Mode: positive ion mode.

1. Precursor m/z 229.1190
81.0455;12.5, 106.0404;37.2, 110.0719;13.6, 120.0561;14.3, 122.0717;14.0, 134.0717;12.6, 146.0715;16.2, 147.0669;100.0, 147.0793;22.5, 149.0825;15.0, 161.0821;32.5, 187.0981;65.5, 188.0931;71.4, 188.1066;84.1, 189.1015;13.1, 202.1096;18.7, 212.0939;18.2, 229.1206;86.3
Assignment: Best ion formula, uncertain: C11H13N6+. (p = 0.57). RT = 12.0 min.
Fragment ions: m/z 81.0455 C4H5N2+; m/z 106.0404 C5H4N3+; m/z 110.0719 C5H8N3+; m/z 120.0561 C6H6N3+; m/z 122.0717 C6H8N3+; m/z 134.0717 C7H8N3+; m/z 146.0715 C8H8N3+; m/z 147.0669 C7H7N4+; m/z 147.0793 C8H9N3+•; m/z 149.0825 C7H9N4+; m/z 161.0821 C8H9N4+; m/z 187.0981 C10H11N4+; m/z 188.1066 C10H12N4+•; m/z 189.1015 C9H11N5+•; m/z 202.1096 C10H12N5+; m/z 212.0939 C11H10N5+; m/z 229.1206 precursor

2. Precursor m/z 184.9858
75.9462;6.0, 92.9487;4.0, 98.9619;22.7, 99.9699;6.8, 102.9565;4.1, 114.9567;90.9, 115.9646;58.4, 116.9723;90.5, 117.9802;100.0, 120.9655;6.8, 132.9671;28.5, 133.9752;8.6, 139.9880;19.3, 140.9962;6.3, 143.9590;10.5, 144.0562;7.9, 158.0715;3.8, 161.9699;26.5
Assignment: Reads as inorganic or metal-containing ion. (p = 0.80). RT = 12.1 min

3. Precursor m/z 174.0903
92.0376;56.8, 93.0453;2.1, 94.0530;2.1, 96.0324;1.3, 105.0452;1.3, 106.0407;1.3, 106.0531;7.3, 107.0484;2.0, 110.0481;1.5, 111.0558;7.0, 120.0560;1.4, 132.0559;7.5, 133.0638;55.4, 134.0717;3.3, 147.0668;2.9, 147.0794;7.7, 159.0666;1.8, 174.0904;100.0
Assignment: Precursor loses HCN to 147.0794. Low-mass fragments fit 147.0668 C7H7N4+, 134.0717 C7H8N3+, 132.0559 C7H6N3+. RT = 12.1 min

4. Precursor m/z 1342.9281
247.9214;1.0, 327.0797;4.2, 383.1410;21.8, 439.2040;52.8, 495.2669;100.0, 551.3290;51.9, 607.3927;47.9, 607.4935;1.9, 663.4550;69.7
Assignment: Likely Tris(2,4-di-tert-butylphenyl)phosphate, CC(C)(C)c1ccc(OP(=O)(Oc2ccc(C(C)(C)C)cc2C(C)(C)C)Oc2ccc(C(C)(C)C)cc2C(C)(C)C)c(C(C)(C)C)c1 (C42H63O4P, [2M+NH4]+). Another ion of the same compound would help confirm this. (p = 0.74). RT = 11.9 min.
Fragment ions: m/z 327.0797 C18H16O4P+; m/z 383.1410 C15H29O7P2+; m/z 439.2040 C19H37O7P2+

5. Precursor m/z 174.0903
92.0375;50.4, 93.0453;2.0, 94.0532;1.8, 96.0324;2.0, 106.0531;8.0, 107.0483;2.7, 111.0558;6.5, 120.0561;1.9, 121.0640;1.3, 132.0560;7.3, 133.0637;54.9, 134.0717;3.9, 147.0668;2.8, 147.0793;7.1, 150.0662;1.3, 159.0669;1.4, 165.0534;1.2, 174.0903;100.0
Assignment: Precursor loses HCN to 147.0793. Low-mass fragments fit 147.0668 C7H7N4+, 134.0717 C7H8N3+, 132.0560 C7H6N3+. RT = 12.0 min

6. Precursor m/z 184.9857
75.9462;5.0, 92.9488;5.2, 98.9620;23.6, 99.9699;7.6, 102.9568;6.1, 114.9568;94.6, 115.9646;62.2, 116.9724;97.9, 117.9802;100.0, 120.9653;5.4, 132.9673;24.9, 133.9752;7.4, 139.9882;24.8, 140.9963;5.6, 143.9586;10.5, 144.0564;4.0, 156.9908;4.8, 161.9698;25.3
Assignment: Reads as inorganic or metal-containing ion. (p = 0.80). RT = 12.0 min

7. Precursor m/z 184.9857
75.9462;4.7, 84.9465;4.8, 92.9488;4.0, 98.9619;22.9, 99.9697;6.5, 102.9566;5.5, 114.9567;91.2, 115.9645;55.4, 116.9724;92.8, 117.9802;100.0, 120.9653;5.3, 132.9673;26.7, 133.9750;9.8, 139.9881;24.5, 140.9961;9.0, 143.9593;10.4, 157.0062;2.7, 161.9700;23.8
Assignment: Reads as inorganic or metal-containing ion. (p = 0.80). RT = 11.8 min

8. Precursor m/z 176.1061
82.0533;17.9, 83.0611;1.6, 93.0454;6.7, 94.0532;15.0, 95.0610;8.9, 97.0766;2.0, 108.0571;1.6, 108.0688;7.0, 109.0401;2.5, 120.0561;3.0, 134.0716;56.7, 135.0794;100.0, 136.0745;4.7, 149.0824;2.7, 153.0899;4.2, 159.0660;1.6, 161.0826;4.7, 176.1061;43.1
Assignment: Low-mass fragments fit 134.0716 C7H8N3+. RT = 12.2 min

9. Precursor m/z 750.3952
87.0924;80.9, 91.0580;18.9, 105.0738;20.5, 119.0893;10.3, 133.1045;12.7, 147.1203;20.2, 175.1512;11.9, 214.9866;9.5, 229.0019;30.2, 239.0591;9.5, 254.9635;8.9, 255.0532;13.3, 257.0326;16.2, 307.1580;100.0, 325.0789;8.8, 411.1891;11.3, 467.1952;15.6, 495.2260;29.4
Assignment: Low-mass fragments fit 87.0924 C4H11N2+. RT = 11.8 min

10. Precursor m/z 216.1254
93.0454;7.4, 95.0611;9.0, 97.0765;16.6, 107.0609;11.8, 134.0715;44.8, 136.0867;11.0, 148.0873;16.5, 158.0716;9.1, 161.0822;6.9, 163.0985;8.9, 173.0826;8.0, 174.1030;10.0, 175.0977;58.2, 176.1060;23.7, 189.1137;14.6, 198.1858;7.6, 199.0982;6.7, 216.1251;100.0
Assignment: The ion is C11H14N5+. (p = 1.00). RT = 12.0 min.
Fragment ions: m/z 93.0454 C5H5N2+; m/z 95.0611 C5H7N2+; m/z 97.0765 C5H9N2+; m/z 107.0609 C6H7N2+; m/z 134.0715 C7H8N3+; m/z 136.0867 C7H10N3+; m/z 148.0873 C8H10N3+; m/z 158.0716 C9H8N3+; m/z 161.0822 C8H9N4+; m/z 163.0985 C8H11N4+; m/z 173.0826 C9H9N4+; m/z 174.1030 C10H12N3+; m/z 176.1060 C9H12N4+•; m/z 189.1137 C10H13N4+; m/z 199.0982 C11H11N4+; m/z 216.1251 precursor

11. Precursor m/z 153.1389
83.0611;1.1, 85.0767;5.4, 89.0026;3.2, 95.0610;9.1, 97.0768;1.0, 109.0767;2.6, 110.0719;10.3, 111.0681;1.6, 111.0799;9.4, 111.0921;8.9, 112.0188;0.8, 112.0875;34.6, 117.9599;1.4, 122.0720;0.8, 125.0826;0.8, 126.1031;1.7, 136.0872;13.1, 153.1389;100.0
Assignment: Best ion formula, uncertain: C9H17N2+. This spectrum alone may not be enough to confirm it. RT = 11.9 min

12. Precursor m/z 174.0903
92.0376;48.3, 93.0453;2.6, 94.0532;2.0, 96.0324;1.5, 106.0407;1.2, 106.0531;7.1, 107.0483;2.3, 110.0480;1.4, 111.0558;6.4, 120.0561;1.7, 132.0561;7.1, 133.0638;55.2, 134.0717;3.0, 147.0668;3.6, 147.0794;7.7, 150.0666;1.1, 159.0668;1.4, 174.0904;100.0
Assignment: Precursor loses HCN to 147.0794. Low-mass fragments fit 147.0668 C7H7N4+, 134.0717 C7H8N3+, 132.0561 C7H6N3+. RT = 11.9 min

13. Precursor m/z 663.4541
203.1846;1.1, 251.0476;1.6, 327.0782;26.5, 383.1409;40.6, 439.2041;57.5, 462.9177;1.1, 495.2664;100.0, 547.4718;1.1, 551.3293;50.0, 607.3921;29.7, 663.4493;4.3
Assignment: The ion is C42H64O4P+. RT = 12.0 min

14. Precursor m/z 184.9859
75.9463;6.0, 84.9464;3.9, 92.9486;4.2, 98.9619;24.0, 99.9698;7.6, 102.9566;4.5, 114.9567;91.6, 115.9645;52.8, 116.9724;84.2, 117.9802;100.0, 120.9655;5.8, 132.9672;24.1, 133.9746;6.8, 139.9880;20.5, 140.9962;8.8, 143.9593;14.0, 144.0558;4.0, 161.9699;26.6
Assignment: Reads as inorganic or metal-containing ion. (p = 0.80). RT = 12.0 min

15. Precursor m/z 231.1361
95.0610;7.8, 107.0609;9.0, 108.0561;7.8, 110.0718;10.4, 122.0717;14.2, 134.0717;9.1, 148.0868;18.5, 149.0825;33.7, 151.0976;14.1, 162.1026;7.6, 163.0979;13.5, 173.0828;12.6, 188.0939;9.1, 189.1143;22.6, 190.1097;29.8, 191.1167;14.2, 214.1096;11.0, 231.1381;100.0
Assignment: Precursor loses NH3 to 214.1096. Low-mass fragments fit 173.0828 C9H9N4+, 151.0976 C6H15O4+, 149.0825 C7H9N4+, 134.0717 C7H8N3+, 122.0717 C6H8N3+, 110.0718 C5H8N3+, 108.0561 C5H6N3+, 95.0610 C5H7N2+. Tentative formulas, best first: C11H15N6+, score 0.43. RT = 12.0 min

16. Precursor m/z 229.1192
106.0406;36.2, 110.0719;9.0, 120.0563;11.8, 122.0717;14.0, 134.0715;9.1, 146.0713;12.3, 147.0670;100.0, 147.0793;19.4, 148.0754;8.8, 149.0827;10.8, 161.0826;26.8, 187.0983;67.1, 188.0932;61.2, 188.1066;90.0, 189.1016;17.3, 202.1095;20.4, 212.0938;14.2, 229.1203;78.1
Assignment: Best ion formula, uncertain: C11H13N6+. (p = 0.57). RT = 12.1 min.
Fragment ions: m/z 106.0406 C5H4N3+; m/z 110.0719 C5H8N3+; m/z 120.0563 C6H6N3+; m/z 122.0717 C6H8N3+; m/z 134.0715 C7H8N3+; m/z 146.0713 C8H8N3+; m/z 147.0670 C7H7N4+; m/z 147.0793 C8H9N3+•; m/z 149.0827 C7H9N4+; m/z 161.0826 C8H9N4+; m/z 187.0983 C10H11N4+; m/z 188.0932 C9H10N5+; m/z 188.1066 C10H12N4+•; m/z 202.1095 C10H12N5+; m/z 212.0938 C11H10N5+; m/z 229.1203 precursor

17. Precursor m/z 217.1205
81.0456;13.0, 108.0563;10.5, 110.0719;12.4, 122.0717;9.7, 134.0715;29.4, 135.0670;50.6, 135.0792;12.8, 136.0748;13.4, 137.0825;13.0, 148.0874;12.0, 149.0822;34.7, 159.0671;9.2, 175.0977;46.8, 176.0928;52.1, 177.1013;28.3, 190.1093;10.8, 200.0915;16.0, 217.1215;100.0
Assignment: Best ion formula, uncertain: C10H13N6+. (p = 0.77). RT = 11.8 min.
Fragment ions: m/z 81.0456 C4H5N2+; m/z 108.0563 C5H6N3+; m/z 110.0719 C5H8N3+; m/z 122.0717 C6H8N3+; m/z 134.0715 C7H8N3+; m/z 135.0670 C6H7N4+; m/z 135.0792 C7H9N3+•; m/z 136.0748 C6H8N4+•; m/z 137.0825 C6H9N4+; m/z 148.0874 C8H10N3+; m/z 149.0822 C7H9N4+; m/z 159.0671 C8H7N4+; m/z 177.1013 C8H11N5+•; m/z 190.1093 C9H12N5+; m/z 217.1215 precursor

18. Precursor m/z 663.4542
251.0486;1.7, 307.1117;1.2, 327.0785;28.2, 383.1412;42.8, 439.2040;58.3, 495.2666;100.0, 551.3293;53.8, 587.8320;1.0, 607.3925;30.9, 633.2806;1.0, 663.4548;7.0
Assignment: The ion is C42H64O4P+. RT = 11.8 min

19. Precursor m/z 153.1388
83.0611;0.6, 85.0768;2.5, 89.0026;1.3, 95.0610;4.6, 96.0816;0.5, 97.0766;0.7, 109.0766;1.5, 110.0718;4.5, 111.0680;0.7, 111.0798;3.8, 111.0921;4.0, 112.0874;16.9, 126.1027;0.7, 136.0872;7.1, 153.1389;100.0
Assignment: Best ion formula, uncertain: C9H17N2+. This spectrum alone may not be enough to confirm it. RT = 12.1 min

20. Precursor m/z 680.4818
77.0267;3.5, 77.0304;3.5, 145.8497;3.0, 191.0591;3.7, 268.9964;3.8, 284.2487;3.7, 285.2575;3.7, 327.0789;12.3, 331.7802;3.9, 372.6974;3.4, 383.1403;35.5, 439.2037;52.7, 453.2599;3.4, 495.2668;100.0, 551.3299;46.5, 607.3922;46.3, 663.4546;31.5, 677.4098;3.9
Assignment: Likely Tris(2,4-di-tert-butylphenyl)phosphate, CC(C)(C)c1ccc(OP(=O)(Oc2ccc(C(C)(C)C)cc2C(C)(C)C)Oc2ccc(C(C)(C)C)cc2C(C)(C)C)c(C(C)(C)C)c1 (C42H63O4P, [M+NH4]+). RT = 12.1 min

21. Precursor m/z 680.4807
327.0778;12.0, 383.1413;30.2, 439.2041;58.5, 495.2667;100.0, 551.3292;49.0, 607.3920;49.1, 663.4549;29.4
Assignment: The ion is C42H67NO4P+. RT = 12.0 min

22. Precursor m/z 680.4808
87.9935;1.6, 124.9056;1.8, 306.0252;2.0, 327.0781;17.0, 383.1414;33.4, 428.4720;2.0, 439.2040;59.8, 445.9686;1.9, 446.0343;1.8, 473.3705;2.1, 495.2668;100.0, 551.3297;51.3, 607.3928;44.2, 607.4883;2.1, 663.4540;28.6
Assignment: The ion is C42H67NO4P+. RT = 11.8 min

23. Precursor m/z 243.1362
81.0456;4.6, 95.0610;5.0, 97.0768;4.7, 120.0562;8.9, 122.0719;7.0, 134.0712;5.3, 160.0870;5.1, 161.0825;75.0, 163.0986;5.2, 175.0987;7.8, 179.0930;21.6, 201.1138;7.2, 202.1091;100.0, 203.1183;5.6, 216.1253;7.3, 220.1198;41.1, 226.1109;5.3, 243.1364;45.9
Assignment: Best ion formula, uncertain: C12H15N6+. Another ion of the same compound would help confirm this. (p = 0.89). RT = 12.2 min.
Fragment ions: m/z 81.0456 C4H5N2+; m/z 95.0610 C5H7N2+; m/z 97.0768 C5H9N2+; m/z 120.0562 C6H6N3+; m/z 122.0719 C6H8N3+; m/z 134.0712 C7H8N3+; m/z 160.0870 C9H10N3+; m/z 161.0825 C8H9N4+; m/z 163.0986 C8H11N4+; m/z 175.0987 C9H11N4+; m/z 201.1138 C11H13N4+; m/z 202.1091 C10H12N5+; m/z 216.1253 C11H14N5+; m/z 226.1109 C12H12N5+; m/z 243.1364 precursor

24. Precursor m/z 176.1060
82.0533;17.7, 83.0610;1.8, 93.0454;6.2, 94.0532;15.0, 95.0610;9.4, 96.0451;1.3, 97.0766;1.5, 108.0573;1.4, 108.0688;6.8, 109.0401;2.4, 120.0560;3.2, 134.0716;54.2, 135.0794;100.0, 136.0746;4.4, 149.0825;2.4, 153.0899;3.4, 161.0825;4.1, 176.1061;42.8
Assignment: Low-mass fragments fit 134.0716 C7H8N3+. RT = 11.9 min

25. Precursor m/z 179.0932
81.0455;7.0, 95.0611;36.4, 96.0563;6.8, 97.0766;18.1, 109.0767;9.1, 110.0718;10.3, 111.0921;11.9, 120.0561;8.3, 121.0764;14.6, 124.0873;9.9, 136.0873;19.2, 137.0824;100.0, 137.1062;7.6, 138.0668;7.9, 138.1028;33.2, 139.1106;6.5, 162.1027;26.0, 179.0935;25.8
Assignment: C8H11N4O+; most likely C8H10N4O as [M+H]+. No structure assigned. (p = 0.86). RT = 12.1 min.
Fragment ions: m/z 81.0455 C4H5N2+; m/z 95.0611 C5H7N2+; m/z 96.0563 C4H6N3+; m/z 97.0766 C5H9N2+; m/z 109.0767 C6H9N2+; m/z 110.0718 C5H8N3+; m/z 111.0921 C6H11N2+; m/z 120.0561 C6H6N3+; m/z 121.0764 C7H9N2+; m/z 124.0873 C6H10N3+; m/z 136.0873 C7H10N3+; m/z 137.0824 C6H9N4+; m/z 138.0668 C6H8N3O+; m/z 179.0935 precursor

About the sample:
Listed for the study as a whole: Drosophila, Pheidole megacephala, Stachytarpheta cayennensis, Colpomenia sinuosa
Mass spectrometer: Q Exactive
Latitude and longitude as deposited: 21.64 N, 158.06 W
Method: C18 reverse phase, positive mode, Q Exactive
Extract: methanol-water (4:1)
Material: insect
Data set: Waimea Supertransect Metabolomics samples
